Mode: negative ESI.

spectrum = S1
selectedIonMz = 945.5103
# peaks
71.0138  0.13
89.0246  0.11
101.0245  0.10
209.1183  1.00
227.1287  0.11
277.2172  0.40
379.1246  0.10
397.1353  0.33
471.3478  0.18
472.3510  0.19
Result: By mass alone: 101.0245 C4H5O3-, 89.0246 C3H5O3-, 71.0138 C3H3O2-. Formula: undetermined. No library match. Energy setting: 27.5.

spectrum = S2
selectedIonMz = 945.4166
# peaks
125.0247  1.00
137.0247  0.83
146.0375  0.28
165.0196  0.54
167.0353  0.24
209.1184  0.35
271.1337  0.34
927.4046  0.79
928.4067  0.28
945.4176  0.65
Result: By mass alone: 125.0247 C6H5O3-. Formula: undetermined. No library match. Energy setting: 27.5.

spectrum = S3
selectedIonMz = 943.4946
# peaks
71.0138  0.28 (C3H3O2-)
101.0245  0.19 (C4H5O3-)
109.0660  0.33 (C7H9O-)
163.1130  0.19 (C11H15O-)
207.1027  1.00 (C12H15O3-)
225.1133  0.38 (C12H17O4-)
277.2171  0.78 (C18H29O2-)
397.1350  0.62 (C15H25O12-)
883.4730  0.69 (C45H71O17- (loss of C2H4O2))
884.4759  0.25
Result: Best ion formula, uncertain: C47H75O19-. Energy setting: 27.5.

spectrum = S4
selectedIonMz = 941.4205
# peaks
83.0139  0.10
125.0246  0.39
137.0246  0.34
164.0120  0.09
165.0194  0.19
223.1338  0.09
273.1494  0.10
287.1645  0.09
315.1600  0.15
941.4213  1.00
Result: By mass alone: 125.0246 C6H5O3-, 83.0139 C4H3O2-. Formula: undetermined. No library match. Energy setting: 27.5.

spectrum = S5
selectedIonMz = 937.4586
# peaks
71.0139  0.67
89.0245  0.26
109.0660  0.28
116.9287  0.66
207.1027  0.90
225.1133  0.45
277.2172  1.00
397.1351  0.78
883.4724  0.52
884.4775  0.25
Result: By mass alone: 109.0660 C7H9O-, 89.0245 C3H5O3-, 71.0139 C3H3O2-. Commonly read as 89.0245 (lactate), though other structures fit. Formula: undetermined. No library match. Energy setting: 27.5.

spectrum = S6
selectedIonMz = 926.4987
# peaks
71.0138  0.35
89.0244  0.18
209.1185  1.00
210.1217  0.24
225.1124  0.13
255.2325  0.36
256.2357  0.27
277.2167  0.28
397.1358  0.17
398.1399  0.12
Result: By mass alone: 89.0244 C3H5O3-, 71.0138 C3H3O2-. Commonly read as 89.0244 (lactate), though other structures fit. Formula: undetermined. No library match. Energy setting: 27.5.

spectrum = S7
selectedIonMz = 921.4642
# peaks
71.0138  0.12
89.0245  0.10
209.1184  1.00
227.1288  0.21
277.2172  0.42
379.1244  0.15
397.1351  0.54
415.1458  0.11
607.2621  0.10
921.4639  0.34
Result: By mass alone: 89.0245 C3H5O3-, 71.0138 C3H3O2-. Formula: undetermined. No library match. Energy setting: 27.5.

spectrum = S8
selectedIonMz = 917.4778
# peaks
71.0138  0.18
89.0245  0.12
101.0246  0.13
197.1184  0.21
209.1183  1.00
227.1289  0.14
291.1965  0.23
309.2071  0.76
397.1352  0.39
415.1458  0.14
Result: By mass alone: 101.0246 C4H5O3-, 89.0245 C3H5O3-, 71.0138 C3H3O2-. Formula: undetermined. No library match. Energy setting: 27.5.

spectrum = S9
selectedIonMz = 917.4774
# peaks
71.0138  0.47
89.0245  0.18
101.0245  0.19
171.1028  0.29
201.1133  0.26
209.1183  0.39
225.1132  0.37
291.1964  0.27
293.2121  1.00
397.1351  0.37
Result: By mass alone: 171.1028 C9H15O3-, 101.0245 C4H5O3-, 89.0245 C3H5O3-, 71.0138 C3H3O2-. Commonly read as 89.0245 (lactate), though other structures fit. Formula: undetermined. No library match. Energy setting: 27.5.

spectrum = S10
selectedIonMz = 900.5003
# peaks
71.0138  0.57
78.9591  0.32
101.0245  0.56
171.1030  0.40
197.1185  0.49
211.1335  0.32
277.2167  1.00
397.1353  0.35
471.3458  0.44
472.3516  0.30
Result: By mass alone: 171.1030 C9H15O3-, 101.0245 C4H5O3-, 71.0138 C3H3O2-. Formula: undetermined. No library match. Energy setting: 27.5.

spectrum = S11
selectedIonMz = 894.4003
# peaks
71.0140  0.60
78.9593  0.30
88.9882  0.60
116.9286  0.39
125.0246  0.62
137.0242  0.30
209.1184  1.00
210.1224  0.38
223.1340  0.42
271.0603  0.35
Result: By mass alone: 125.0246 C6H5O3-, 71.0140 C3H3O2-. Formula: undetermined. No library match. Energy setting: 27.5.

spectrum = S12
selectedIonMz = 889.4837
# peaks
71.0139  0.19 (C3H3O2-)
89.0245  0.14 (C3H5O3-)
101.0245  0.13 (C4H5O3-)
113.0248  0.07 (C5H5O3-)
171.1029  1.00 (C9H15O3-)
277.2172  0.66 (C18H29O2-)
278.2208  0.07
379.1244  0.18 (C15H23O11-)
397.1353  0.46 (C15H25O12-)
415.1465  0.08 (C15H27O13-)
Result: Best ion formula, uncertain: C44H73O18-. Energy setting: 27.5.

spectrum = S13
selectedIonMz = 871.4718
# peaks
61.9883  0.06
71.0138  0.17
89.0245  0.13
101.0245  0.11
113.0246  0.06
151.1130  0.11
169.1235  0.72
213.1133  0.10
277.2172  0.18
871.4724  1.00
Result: By mass alone: 169.1235 C10H17O2-, 151.1130 C10H15O-, 113.0246 C5H5O3-, 101.0245 C4H5O3-, 89.0245 C3H5O3-, 71.0138 C3H3O2-. Commonly read as 89.0245 (lactate), though other structures fit. Formula: undetermined. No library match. Energy setting: 27.5.

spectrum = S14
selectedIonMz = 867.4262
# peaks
61.9883  1.00
71.0138  0.23 (C3H3O2-)
89.0245  0.17 (C3H5O3-)
151.0039  0.28
183.1391  0.56 (C11H19O2-)
209.1183  0.72 (C12H17O3-)
287.0558  0.24 (C15H11O6-)
835.3983  0.94 (C39H63O19- (loss of CH4O))
836.4024  0.29
867.4306  0.17 (C40H67O20- (precursor))
Result: Best ion formula, uncertain: C40H67O20-. Energy setting: 27.5.

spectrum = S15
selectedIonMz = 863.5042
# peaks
71.0138  0.17 (C3H3O2-)
89.0245  0.14 (C3H5O3-)
101.0245  0.12 (C4H5O3-)
113.0246  0.07 (C5H5O3-)
209.1183  1.00 (C12H17O3-)
227.1288  0.14 (C12H19O4-)
255.2327  0.55 (C16H31O2-)
379.1243  0.09 (C15H23O11-)
397.1350  0.40 (C15H25O12-)
415.1453  0.08 (C15H27O13-)
Result: Best ion formula, uncertain: C43H75O17-. Energy setting: 27.5.

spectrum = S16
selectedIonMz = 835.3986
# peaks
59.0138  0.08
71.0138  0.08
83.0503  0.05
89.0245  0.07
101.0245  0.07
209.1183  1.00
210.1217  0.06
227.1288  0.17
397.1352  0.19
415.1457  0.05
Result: By mass alone: 101.0245 C4H5O3-, 89.0245 C3H5O3-, 83.0503 C5H7O-, 71.0138 C3H3O2-, 59.0138 C2H3O2-. Formula: undetermined. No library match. Energy setting: 27.5.

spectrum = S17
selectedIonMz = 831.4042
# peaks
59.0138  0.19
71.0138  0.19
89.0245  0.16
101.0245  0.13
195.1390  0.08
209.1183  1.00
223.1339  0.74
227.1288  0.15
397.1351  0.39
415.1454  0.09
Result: By mass alone: 101.0245 C4H5O3-, 89.0245 C3H5O3-, 71.0138 C3H3O2-, 59.0138 C2H3O2-. Commonly read as 89.0245 (lactate), though other structures fit. Formula: undetermined. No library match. Energy setting: 27.5.

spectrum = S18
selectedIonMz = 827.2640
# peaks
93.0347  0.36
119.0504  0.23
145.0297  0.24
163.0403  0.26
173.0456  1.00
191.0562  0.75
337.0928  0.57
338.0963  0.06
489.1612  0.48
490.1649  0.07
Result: By mass alone: 93.0347 C6H5O-. Commonly read as 93.0347 (phenolate), though other structures fit. Formula: undetermined. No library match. Energy setting: 27.5.

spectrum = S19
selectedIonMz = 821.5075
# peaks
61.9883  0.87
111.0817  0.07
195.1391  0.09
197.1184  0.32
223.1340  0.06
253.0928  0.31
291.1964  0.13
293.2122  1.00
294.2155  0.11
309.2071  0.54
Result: By mass alone: 111.0817 C7H11O-. Formula: undetermined. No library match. Energy setting: 27.5.

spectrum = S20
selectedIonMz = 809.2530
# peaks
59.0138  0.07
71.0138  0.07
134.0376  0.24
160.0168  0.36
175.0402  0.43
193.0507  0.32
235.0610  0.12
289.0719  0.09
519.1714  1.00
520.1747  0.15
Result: By mass alone: 71.0138 C3H3O2-, 59.0138 C2H3O2-. Formula: undetermined. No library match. Energy setting: 27.5.

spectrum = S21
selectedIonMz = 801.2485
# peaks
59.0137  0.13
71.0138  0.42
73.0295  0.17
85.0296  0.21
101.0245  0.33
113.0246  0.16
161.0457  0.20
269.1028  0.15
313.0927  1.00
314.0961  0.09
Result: By mass alone: 161.0457 C6H9O5-, 113.0246 C5H5O3-, 101.0245 C4H5O3-, 85.0296 C4H5O2-, 73.0295 C3H5O2-, 71.0138 C3H3O2-, 59.0137 C2H3O2-. Commonly read as 161.0457 (hexose fragment), 113.0246 (hexuronic acid or hexose fragment), though other structures fit. Formula: undetermined. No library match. Energy setting: 27.5.

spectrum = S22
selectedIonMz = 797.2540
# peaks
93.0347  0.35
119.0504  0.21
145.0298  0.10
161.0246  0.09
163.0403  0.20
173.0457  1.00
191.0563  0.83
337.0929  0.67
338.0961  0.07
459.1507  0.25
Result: By mass alone: 173.0457 C7H9O5-, 93.0347 C6H5O-. Commonly read as 93.0347 (phenolate), though other structures fit. Formula: undetermined. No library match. Energy setting: 27.5.

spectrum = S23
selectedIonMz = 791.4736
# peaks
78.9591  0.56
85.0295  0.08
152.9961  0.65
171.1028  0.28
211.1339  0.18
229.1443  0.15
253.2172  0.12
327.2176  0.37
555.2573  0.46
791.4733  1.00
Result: By mass alone: 171.1028 C9H15O3-, 85.0295 C4H5O2-. Formula: undetermined. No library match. Energy setting: 27.5.

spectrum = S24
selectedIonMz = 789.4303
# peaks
61.9883  0.27
71.0138  1.00 (C3H3O2-)
171.1027  0.88 (C9H15O3-)
197.1184  0.32 (C11H17O3-)
201.1132  0.65 (C10H17O4-)
209.1183  0.90 (C12H17O3-)
253.0927  0.31 (C9H17O8-)
289.1807  0.23 (C18H25O3-)
291.1967  0.27 (C18H27O3-)
309.2072  0.57 (C18H29O4-)
Result: Best ion formula, uncertain: C39H65O16-. Energy setting: 27.5.

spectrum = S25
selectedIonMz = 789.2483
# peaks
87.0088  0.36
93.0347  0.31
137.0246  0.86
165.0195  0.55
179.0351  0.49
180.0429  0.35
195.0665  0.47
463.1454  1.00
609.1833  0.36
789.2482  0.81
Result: By mass alone: 93.0347 C6H5O-, 87.0088 C3H3O3-. Commonly read as 93.0347 (phenolate), though other structures fit. Formula: undetermined. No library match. Energy setting: 27.5.

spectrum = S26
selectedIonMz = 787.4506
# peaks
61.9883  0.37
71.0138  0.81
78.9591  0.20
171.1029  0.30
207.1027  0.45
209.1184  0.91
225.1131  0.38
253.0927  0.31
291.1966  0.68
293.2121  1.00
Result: By mass alone: 171.1029 C9H15O3-, 71.0138 C3H3O2-. Formula: undetermined. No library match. Energy setting: 27.5.

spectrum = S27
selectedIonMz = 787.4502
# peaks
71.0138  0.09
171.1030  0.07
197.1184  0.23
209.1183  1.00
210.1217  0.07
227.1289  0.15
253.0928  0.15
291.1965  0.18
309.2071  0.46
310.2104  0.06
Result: By mass alone: 171.1030 C9H15O3-, 71.0138 C3H3O2-. Formula: undetermined. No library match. Energy setting: 27.5.

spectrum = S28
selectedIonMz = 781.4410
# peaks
59.0138  0.12 (C2H3O2-)
78.9591  0.41
207.1027  0.26 (C12H15O3-)
209.1183  0.37 (C12H17O3-)
225.1132  0.50 (C12H17O4-)
241.0120  0.19
255.2327  0.22 (C16H31O2-)
277.2172  1.00 (C18H29O2-)
278.2205  0.10
721.4185  0.21 (C39H61O12- (loss of C2H4O2))
Result: Best ion formula, uncertain: C41H65O14-. Energy setting: 27.5.

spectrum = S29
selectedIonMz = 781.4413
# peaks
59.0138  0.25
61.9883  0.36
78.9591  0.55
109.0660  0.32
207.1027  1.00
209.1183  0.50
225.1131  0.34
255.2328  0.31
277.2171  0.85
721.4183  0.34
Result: By mass alone: 109.0660 C7H9O-, 59.0138 C2H3O2-. Formula: undetermined. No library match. Energy setting: 27.5.

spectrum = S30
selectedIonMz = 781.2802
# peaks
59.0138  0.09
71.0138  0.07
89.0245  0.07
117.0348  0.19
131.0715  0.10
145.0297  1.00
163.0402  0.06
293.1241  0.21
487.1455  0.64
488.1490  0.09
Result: By mass alone: 131.0715 C6H11O3-, 89.0245 C3H5O3-, 71.0138 C3H3O2-, 59.0138 C2H3O2-. Formula: undetermined. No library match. Energy setting: 27.5.

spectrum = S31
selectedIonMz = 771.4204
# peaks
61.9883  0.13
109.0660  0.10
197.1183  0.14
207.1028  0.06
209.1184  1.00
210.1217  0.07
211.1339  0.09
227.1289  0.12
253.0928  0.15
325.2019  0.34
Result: By mass alone: 109.0660 C7H9O-. Formula: undetermined. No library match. Energy setting: 27.5.

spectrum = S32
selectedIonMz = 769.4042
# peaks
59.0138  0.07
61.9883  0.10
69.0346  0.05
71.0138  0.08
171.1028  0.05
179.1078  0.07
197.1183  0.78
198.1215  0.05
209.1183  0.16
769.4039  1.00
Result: By mass alone: 171.1028 C9H15O3-, 71.0138 C3H3O2-, 69.0346 C4H5O-, 59.0138 C2H3O2-. Formula: undetermined. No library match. Energy setting: 27.5.

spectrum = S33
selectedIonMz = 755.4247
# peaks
61.9883  0.09
165.1286  0.11 (C11H17O-)
183.1391  1.00 (C11H19O2-)
197.1183  0.24 (C11H17O3-)
209.1184  0.14 (C12H17O3-)
227.1286  0.10 (C12H19O4-)
253.0927  0.10 (C9H17O8-)
291.1963  0.12 (C18H27O3-)
309.2069  0.16 (C18H29O4-)
755.4247  0.98 (C39H63O14- (precursor))
Result: Best ion formula, uncertain: C39H63O14-. Energy setting: 27.5.

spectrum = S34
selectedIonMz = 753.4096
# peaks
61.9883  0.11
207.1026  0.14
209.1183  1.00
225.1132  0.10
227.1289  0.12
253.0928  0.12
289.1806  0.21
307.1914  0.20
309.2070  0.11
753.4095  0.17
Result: Candidate ion formulas, none certain: C38H62N2O11P- (score 0.18, explains 100%). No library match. Energy setting: 27.5.
